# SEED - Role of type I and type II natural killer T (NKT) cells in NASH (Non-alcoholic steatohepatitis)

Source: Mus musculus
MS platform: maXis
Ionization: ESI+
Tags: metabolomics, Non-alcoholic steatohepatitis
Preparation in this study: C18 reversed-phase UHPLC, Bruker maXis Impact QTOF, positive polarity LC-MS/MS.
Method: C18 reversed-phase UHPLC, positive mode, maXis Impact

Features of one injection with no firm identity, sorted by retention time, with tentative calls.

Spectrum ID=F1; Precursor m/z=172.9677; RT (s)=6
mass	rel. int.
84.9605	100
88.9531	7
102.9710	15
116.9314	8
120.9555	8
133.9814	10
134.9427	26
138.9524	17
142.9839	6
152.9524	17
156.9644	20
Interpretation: Likely inorganic or metal-containing ion.

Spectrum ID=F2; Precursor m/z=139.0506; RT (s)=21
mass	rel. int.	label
66.0352	7	C4H4N+ loss of C2H3NO2
81.0464	6	C4H5N2+ loss of C2H2O2
92.0498	5
93.0455	100	C5H5N2+ loss of CH2O2
94.0445	12
94.0663	15
95.0598	24	C5H7N2+ loss of CO2
110.0343	17
110.0595	5
118.9193	12
119.0350	12
120.0386	7
121.0404	64	C6H5N2O+ loss of H2O
122.0421	10
123.0540	5
136.9307	12
137.0467	35
139.0521	14
Interpretation: Likely Urocanic acid, O=C(O)C=Cc1cnc[nH]1 (C6H6N2O2, [M+H]+). Likely class: Azoles.
Possible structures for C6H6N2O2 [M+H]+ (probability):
Urocanic acid, O=C(O)C=Cc1cnc[nH]1 82%
2-(1H-pyrimidin-6-ylidene)acetic acid, O=C(O)C=C1C=CN=CN1 6%
something else 12%

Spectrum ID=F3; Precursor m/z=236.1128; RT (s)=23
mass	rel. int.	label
69.0372	5
84.0447	22	C4H6NO+
96.0450	37	C5H6NO+
97.0302	10	C5H5O2+
98.0604	15	C5H8NO+
98.9749	5
108.0429	7	C6H6NO+
109.0291	6	C6H5O2+
110.9765	4
126.0565	38	C6H8NO2+
127.0384	7	C6H7O3+
137.0449	5	C4H9O5+ loss of C5H9NO
138.0549	100	C7H8NO2+ loss of C2H10O4
139.0585	8
144.0660	82	C6H10NO3+ loss of C3H8O3
168.0682	6
170.9110	4
186.0775	4	C8H12NO4+ loss of CH6O2
Interpretation: Tentatively Methyl 2-acetamido-2-deoxy-glucopyranoside, COC1OC(CO)C(O)C(O)C1NC(C)=O (C9H17NO6, [M+H]+).
Possible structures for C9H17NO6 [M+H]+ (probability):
Methyl 2-acetamido-2-deoxy-glucopyranoside, COC1OC(CO)C(O)C(O)C1NC(C)=O 53%
COC1C(O)C(CO)OC(O)C1NC(C)=O 12%
something else 35%

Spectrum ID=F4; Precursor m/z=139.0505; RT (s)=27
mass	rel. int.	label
66.0346	8	C4H4N+ loss of C2H3NO2
92.0251	6
93.0452	100	C5H5N2+ loss of CH2O2
94.0439	8
95.0603	7	C5H7N2+ loss of CO2
97.0395	3
110.0356	26
119.0351	20
120.0202	3
120.0366	3
121.0401	58	C6H5N2O+ loss of H2O
122.0426	5
137.0457	35
139.0509	21
Interpretation: Likely Urocanic acid, O=C(O)C=Cc1cnc[nH]1 (C6H6N2O2, [M+H]+). Likely class: Azoles.
Possible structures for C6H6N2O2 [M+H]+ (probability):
Urocanic acid, O=C(O)C=Cc1cnc[nH]1 83%
2-(1H-pyrimidin-6-ylidene)acetic acid, O=C(O)C=C1C=CN=CN1 6%
something else 11%

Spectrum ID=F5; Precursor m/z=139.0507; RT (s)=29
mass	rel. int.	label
66.0338	4	C4H4N+ loss of C2H3NO2
81.0449	4
82.0405	6
92.0244	6
93.0453	100	C5H5N2+ loss of CH2O2
94.0415	15
95.0613	13	C5H7N2+ loss of CO2
96.0468	6
97.0403	7	C4H5N2O+ loss of C2H2O
110.0354	35
111.0369	5
119.0348	41
120.0209	4
120.0399	4
121.0399	66	C6H5N2O+ loss of H2O
122.0423	7
137.0467	65
139.0514	18
Interpretation: Likely Urocanic acid, O=C(O)C=Cc1cnc[nH]1 (C6H6N2O2, [M+H]+). Likely class: Azoles.
Possible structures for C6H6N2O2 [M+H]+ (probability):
Urocanic acid, O=C(O)C=Cc1cnc[nH]1 83%
2-(1H-pyrimidin-6-ylidene)acetic acid, O=C(O)C=C1C=CN=CN1 6%
something else 11%

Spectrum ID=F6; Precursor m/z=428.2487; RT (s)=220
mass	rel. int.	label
69.0346	23	C4H5O+
83.0499	16	C5H7O+
86.0955	10
87.0450	65	C4H7O2+
89.0605	100	C4H9O2+
99.0442	58	C5H7O2+
111.0439	59	C6H7O2+
125.0597	22	C7H9O2+
129.0550	30	C6H9O3+
131.0703	24	C6H11O3+
133.0865	58	C6H13O3+
155.0705	37	C8H11O3+
173.0794	10	C8H13O4+
177.1106	11
199.0975	11	C10H15O4+
243.1256	12
261.1345	18
411.2212	48	C18H35O10+ loss of NH3
Interpretation: Ion C18H38NO10+, likely [M+NH4]+ of C18H34O10; structure open. A better scan would help confirm this.

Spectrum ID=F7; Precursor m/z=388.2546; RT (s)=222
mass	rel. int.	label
86.0970	4
89.0602	98	C4H9O2+ from *CCOCCO
90.0631	8
120.0810	8
129.1028	5
133.0854	100	C6H13O3+ from *CCOCCOCCO
134.0904	8
136.0740	5
164.0665	4
177.1115	36
181.1000	4	C14H13+
285.1019	7
371.2244	12	C16H35O9+ loss of NH3
Interpretation: Likely Octaethylene glycol, OCCOCCOCCOCCOCCOCCOCCOCCO (C16H34O9, [M+NH4]+).
Possible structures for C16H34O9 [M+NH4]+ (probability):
Octaethylene glycol, OCCOCCOCCOCCOCCOCCOCCOCCO 87%
something else 13%

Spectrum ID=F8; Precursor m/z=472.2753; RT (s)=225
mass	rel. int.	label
83.0496	13	C5H7O+
87.0446	44	C4H7O2+
89.0603	74	C4H9O2+
99.0446	40	C5H7O2+
111.0445	46	C6H7O2+
125.0594	23	C7H9O2+
129.0550	20	C6H9O3+
131.0699	14	C6H11O3+
133.0860	100	C6H13O3+
151.0970	16	C6H15O4+
155.0706	62	C8H11O3+
175.0968	16	C8H15O4+
177.1120	22
199.0965	13	C10H15O4+
261.1334	21
305.1597	18
455.2491	70	C20H39O11+ loss of NH3
456.2507	16
Interpretation: Ion C20H42NO11+, likely [M+NH4]+ of C20H38O11; structure open.
Possible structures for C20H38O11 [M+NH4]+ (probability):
OCCOCCOCCOCCOC=COC=COCCOCCOCCOCCO (in silico) 6%
OCCOCCOCCOCCOC1COC2C(OCCOCCOCCO)COC12 (in silico) 4%
something else 90%

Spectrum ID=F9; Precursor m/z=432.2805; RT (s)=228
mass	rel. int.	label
87.0443	5	C4H7O2+
89.0602	100	C4H9O2+ from *CCOCCO
90.0633	4
133.0865	90	C6H13O3+ from *CCOCCOCCO
134.0897	6
177.1124	35
178.1155	3
221.1362	5	C10H21O5+ from *CCOCCOCCOCCOCCO
371.2270	4
415.2551	11	C18H39O10+ loss of NH3
Interpretation: Likely Nonaethylene glycol, OCCOCCOCCOCCOCCOCCOCCOCCOCCO (C18H38O10, [M+NH4]+). Likely class: Organooxygen compounds.
Possible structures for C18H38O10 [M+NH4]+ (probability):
Nonaethylene glycol, OCCOCCOCCOCCOCCOCCOCCOCCOCCO 88%
something else 12%

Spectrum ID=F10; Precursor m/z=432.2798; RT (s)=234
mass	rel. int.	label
86.0978	17
89.0599	65	C4H9O2+
120.0807	19
130.0674	12
133.0859	100	C6H13O3+
157.0766	48
177.1134	31
187.0831	14
203.0807	99
221.1378	12	C10H21O5+
251.0850	11
268.0908	12
312.0789	16
316.1646	21
329.1096	28
408.1831	16
415.2531	32	C18H39O10+ loss of NH3
Interpretation: Composition C18H42NO10+; not identified further. Likely class: Organooxygen compounds. A better scan would help confirm this.

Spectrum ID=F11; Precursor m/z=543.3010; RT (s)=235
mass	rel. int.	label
87.0446	35	C4H7O2+
89.0602	76	C4H9O2+
99.0442	36	C5H7O2+
111.0442	35	C6H7O2+
125.0593	21	C7H9O2+
129.0548	14	C6H9O3+
131.0707	11	C6H11O3+
133.0862	100	C6H13O3+
137.0598	10	C8H9O2+
155.0703	56	C8H11O3+
173.0809	14	C8H13O4+
175.0971	11	C8H15O4+
177.1127	25
199.0966	10	C10H15O4+
243.1230	9	C12H19O5+
287.1490	10	C14H23O6+
305.1590	10	C14H25O7+
543.2997	13	C24H47O13+ (precursor)
Interpretation: Ion C24H47O13+, likely [M+H]+ of C24H46O13; structure open.
Possible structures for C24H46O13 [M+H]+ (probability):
OCCOCCOCCOCCOCCOC1COC2C(OCCOCCOCCOCCO)COC12 (in silico) 9%
O=C(O)CCCCC(=O)OCCOCCOCCOCCOCCOCCOCCOCCOCCO 4%
something else 87%

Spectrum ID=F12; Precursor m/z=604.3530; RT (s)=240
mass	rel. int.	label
87.0445	19	C4H7O2+
89.0600	49	C4H9O2+
99.0443	19	C5H7O2+
111.0442	22	C6H7O2+
125.0599	12	C7H9O2+
129.0546	10	C6H9O3+
131.0705	11	C6H11O3+
133.0860	100	C6H13O3+
155.0704	45	C8H11O3+
173.0807	14	C8H13O4+
177.1124	38
199.0963	12	C10H15O4+
261.1334	14	C12H21O6+
287.1491	10	C14H23O6+
305.1595	18	C14H25O7+
587.3273	66	C26H51O14+ loss of NH3
588.3298	20
604.3539	11	C26H54NO14+ (precursor)
Interpretation: Ion C26H54NO14+, likely [M+NH4]+ of C26H50O14; structure open. A better scan would help confirm this.

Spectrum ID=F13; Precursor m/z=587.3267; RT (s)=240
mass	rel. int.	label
87.0445	26	C4H7O2+
89.0601	63	C4H9O2+
99.0442	25	C5H7O2+
111.0442	27	C6H7O2+
125.0597	14	C7H9O2+
129.0546	11	C6H9O3+
131.0702	10	C6H11O3+
133.0859	100	C6H13O3+
137.0595	9	C8H9O2+
155.0703	47	C8H11O3+
173.0810	15	C8H13O4+
175.0967	10	C8H15O4+
177.1120	32
199.0956	11	C10H15O4+
243.1229	9	C12H19O5+
287.1485	11	C14H23O6+
305.1594	9	C14H25O7+
587.3275	15	C26H51O14+ (precursor)
Interpretation: Ion C26H51O14+, likely [M+H]+ of C26H50O14; structure open.

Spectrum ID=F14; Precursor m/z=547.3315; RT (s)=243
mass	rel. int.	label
87.0443	7	C4H7O2+
89.0599	82	C4H9O2+ from *CCOCCO
90.0642	5
131.0695	4	C6H11O3+
133.0857	100	C6H13O3+ from *CCOCCOCCO
134.0891	7
175.0954	4
177.1122	30
221.1371	4	C10H21O5+ from *CCOCCOCCOCCOCCO
Interpretation: Likely dodecaethylene glycol, OCCOCCOCCOCCOCCOCCOCCOCCOCCOCCOCCOCCO (C24H50O13, [M+H]+).
Possible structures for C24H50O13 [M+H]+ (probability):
dodecaethylene glycol, OCCOCCOCCOCCOCCOCCOCCOCCOCCOCCOCCOCCO 83%
something else 17%

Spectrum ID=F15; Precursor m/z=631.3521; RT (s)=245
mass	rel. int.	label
87.0446	20	C4H7O2+
89.0600	60	C4H9O2+
99.0441	21	C5H7O2+
111.0440	23	C6H7O2+
125.0596	13	C7H9O2+
129.0546	9	C6H9O3+
131.0698	10	C6H11O3+
133.0856	100	C6H13O3+
155.0702	43	C8H11O3+
173.0806	13	C8H13O4+
175.0961	10	C8H15O4+
177.1117	34
199.0965	10	C10H15O4+
243.1221	8	C12H19O5+
287.1481	9	C14H23O6+
305.1586	8	C14H25O7+
335.1523	8	C18H23O6+
631.3519	13	C28H55O15+ (precursor)
Interpretation: Ion C28H55O15+, likely [M+H]+ of C28H54O15; structure open.
Possible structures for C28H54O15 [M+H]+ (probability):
OCCOCCOCCOCCOCCOCCOC1COC2C(OCCOCCOCCOCCOCCO)COC12 (in silico) 5%
O=C(O)CCCCC(=O)OCCOCCOCCOCCOCCOCCOCCOCCOCCOCCOCCO 4%
O=C(CCCCC(=O)OCCOCCOCCOCCOCCOCCO)OCCOCCOCCOCCOCCO (in silico) 3%
something else 88%
